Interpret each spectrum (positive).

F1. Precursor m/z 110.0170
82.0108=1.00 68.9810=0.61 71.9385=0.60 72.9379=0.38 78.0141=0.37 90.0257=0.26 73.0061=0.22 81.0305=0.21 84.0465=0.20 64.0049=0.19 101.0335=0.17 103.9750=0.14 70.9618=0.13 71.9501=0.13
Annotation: Reads as inorganic or metal-containing ion. A better scan would help confirm this. (p = 0.78). Eluted at 23 s.

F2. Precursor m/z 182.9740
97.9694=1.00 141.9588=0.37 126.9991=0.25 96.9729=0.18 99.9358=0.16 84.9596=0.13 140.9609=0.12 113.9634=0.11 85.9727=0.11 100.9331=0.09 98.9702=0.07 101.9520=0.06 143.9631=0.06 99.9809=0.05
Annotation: Reads as inorganic or metal-containing ion. (p = 0.80). Eluted at 23 s.

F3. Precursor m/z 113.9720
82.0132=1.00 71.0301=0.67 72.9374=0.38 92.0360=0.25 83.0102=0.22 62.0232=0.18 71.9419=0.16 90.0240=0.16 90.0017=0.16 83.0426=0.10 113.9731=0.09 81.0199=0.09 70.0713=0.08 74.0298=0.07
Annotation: Reads as inorganic or metal-containing ion. A better scan would help confirm this. (p = 0.78). Eluted at 22 s.

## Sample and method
Organism: Camellia sinensis
Material: green tea
Project: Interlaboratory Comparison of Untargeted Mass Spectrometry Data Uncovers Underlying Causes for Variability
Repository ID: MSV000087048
